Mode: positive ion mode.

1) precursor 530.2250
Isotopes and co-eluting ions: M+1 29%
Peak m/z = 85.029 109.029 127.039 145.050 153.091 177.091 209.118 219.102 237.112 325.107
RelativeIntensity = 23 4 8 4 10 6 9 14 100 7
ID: Low-mass fragments fit 153.091 C9H13O2+, 127.039 C6H7O3+, 85.029 C4H5O2+. Formula: undetermined. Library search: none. Eluted at 6.1 min. Energy setting: 30.

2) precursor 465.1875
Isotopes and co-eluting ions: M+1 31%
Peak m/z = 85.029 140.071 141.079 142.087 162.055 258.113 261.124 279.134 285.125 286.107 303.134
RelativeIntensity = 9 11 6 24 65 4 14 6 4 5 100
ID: Precursor loses C6H10O5 to 303.134. Tentative formulas, best first: C22H29N2O9+, score 0.72. Top candidate: [M+H]+ of C22H28N2O9. Assuming C22H29N2O9+: fragment formulas: 303.134 C16H19N2O4+, 286.107 C16H16NO4+, 285.125 C16H17N2O3+, 279.134 C14H19N2O4+, 261.124 C14H17N2O3+, 258.113 C15H16NO3+, 162.055 C9H8NO2+, 142.087 C7H12NO2+, 140.071 C7H10NO2+, 85.029 C4H5O2+. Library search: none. Eluted at 6.1 min. Energy setting: 30.

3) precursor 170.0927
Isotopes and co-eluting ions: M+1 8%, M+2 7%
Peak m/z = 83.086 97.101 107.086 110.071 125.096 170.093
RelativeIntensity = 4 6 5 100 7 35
ion = - - - [C5H8N3+ histidine immonium] - [precursor]
ID: [M+H]+ of C7H11N3O2, probably Histidine methyl ester, COC(=O)C(N)Cc1c[nH]cn1. Class: Carboxylic acids and derivatives. Eluted at 6.1 min. Energy setting: 30.
Chance of each structure for C7H11N3O2 [M+H]+: Histidine methyl ester, COC(=O)C(N)Cc1c[nH]cn1 78%; none of these 22%

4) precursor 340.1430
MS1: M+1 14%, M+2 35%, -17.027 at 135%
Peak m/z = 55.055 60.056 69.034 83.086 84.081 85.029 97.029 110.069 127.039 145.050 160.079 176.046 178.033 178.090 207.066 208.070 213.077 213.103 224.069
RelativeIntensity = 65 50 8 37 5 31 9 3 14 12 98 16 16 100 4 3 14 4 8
ion = [C4H7+] - [C4H5O+] [C6H11+] [C5H10N+] [C4H5O2+] [C5H5O2+] - [C6H7O3+] [C6H9O4+ loss of C7H17NO3S] [C7H14NOS+ loss of C6H12O6] [C10H8O3+•] [C9H8NOS+ loss of C4H18O6] [C7H16NO2S+ loss of C6H10O5] - - - - -
ID: Ion C13H26NO7S+, likely [M+H]+ of C13H25NO7S; structure open. Eluted at 6.1 min. Energy setting: 30.

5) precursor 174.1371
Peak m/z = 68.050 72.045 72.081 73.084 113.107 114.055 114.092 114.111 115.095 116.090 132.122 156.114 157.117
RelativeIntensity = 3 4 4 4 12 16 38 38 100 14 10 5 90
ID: Low-mass fragments fit 114.092 C6H12NO+, 113.107 C6H13N2+. Formula: undetermined. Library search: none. The spectrum may be mixed. Eluted at 6.1 min. Energy setting: 30.

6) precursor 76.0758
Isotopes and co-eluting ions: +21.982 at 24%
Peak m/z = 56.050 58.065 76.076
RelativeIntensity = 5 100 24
ion = - [C3H8N+ loss of H2O] [precursor]
ID: [M+H]+ of C3H9NO, probably N-Methylethanolamine, CNCCO. Eluted at 6.1 min. Energy setting: 30.
Chance of each structure for C3H9NO [M+H]+: N-Methylethanolamine, CNCCO 74%; Trimethylamine N-oxide, C[N+](C)(C)[O-] 4%; none of these 22%

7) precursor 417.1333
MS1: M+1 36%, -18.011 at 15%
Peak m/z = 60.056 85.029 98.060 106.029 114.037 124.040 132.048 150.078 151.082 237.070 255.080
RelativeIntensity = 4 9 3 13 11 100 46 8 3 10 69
ion = - [C4H5O2+] - [C6H4NO+] [C5H8NS+] [C6H6NO2+] [C5H10NOS+] - - [C11H13N2O2S+ loss of C6H12O6] [C11H15N2O3S+ loss of C6H10O5]
ID: Best ion formula, uncertain: C17H25N2O8S+. Eluted at 6.2 min. Energy setting: 30.
Chance of each structure for C17H24N2O8S [M+H]+: O=C(OCCCCC(=NO)SC1OC(CO)C(O)C(O)C1O)c1cccnc1 (in silico) 16%; none of these 84%

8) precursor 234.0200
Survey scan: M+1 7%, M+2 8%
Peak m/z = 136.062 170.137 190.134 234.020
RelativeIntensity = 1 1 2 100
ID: Best ion formula, uncertain: C6H13KNO4S+. Another ion of the same compound would help confirm this. Eluted at 6.2 min. Energy setting: 30.

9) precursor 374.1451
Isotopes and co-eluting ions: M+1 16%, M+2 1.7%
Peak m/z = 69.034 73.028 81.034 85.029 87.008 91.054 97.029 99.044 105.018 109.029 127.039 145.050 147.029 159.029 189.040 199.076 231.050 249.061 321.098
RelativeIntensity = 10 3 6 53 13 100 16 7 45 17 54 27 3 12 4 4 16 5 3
ion = [C4H5O+] - [C5H5O+] [C4H5O2+] [C3H3O3+] [C7H7+] [C5H5O2+] [C5H7O2+] [C3H5O4+] [C6H5O2+] [C6H7O3+] [C6H9O4+] - [C6H7O5+] [C7H9O6+ loss of C9H15NO3] - [C9H11O7+ loss of C7H13NO2] [C9H13O8+ loss of C7H11NO] -
ID: [M+NH4]+ of C16H20O9; a weak lead is O=C(O)CC(=O)OCC1OC(OCc2ccccc2)C(O)C(O)C1O or something close to it. Eluted at 6.2 min. Energy setting: 30.
Chance of each structure for C16H20O9 [M+NH4]+: O=C(O)CC(=O)OCC1OC(OCc2ccccc2)C(O)C(O)C1O 56%; none of these 44%

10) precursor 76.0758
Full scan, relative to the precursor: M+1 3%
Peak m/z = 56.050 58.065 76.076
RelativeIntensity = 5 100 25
ion = - [C3H8N+ loss of H2O] [precursor]
ID: [M+H]+ of C3H9NO, probably N-Methylethanolamine, CNCCO. Class: Organonitrogen compounds. Eluted at 6.2 min. Energy setting: 30.
Chance of each structure for C3H9NO [M+H]+: N-Methylethanolamine, CNCCO 74%; Trimethylamine N-oxide, C[N+](C)(C)[O-] 4%; none of these 22%

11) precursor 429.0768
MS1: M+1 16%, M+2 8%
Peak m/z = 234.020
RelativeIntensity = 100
ion = [C6H13KNO4S+ loss of C6H13NO4S]
ID: Best ion formula, uncertain: C12H26KN2O8S2+. Another ion of the same compound would help confirm this. Eluted at 6.2 min. Energy setting: 30.

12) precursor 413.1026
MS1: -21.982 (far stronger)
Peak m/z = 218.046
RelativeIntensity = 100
ion = [C6H13NNaO4S+ loss of C6H13NO4S]
ID: [2M+Na]+ of C6H13NO4S; a weak lead is MES, O=S(=O)(O)CCN1CCOCC1 or something close to it. Another ion of the same compound would help confirm this. Eluted at 6.2 min. Energy setting: 30.

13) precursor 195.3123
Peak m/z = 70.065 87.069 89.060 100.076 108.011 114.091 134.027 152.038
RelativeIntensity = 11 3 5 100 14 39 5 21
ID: Formula: undetermined. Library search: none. Eluted at 6.2 min. Energy setting: 30.

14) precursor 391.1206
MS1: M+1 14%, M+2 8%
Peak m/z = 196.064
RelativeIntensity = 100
ion = [C6H14NO4S+ loss of C6H13NO4S]
ID: Best ion formula, uncertain: C12H27N2O8S2+. Eluted at 6.2 min. Energy setting: 30.

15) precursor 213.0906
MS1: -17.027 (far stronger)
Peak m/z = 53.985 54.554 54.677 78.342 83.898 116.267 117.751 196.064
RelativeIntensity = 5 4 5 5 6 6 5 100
ion = - - - - - - - [C9H11ClN3+ loss of NH3]
ID: Best ion formula, uncertain: C9H14ClN4+. Eluted at 6.2 min. Energy setting: 30.
Chance of each structure for C9H13ClN4 [M+H]+: 1-(6-chloropyridazin-3-yl)piperidin-3-amine, NC1CCCN(c2ccc(Cl)nn2)C1 6%; 1-(6-chloropyridazin-3-yl)piperidin-4-amine, NC1CCN(c2ccc(Cl)nn2)CC1 4%; none of these 90%

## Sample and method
Sample origin: Arabidopsis thaliana
Mass spectrometer: Thermo Q Exactive HF hybrid Orbitrap
Material: plant tissue
Method: HILIC amide, positive mode
Dataset: Arabidopsis Nit1 knockout metabolomics
Repository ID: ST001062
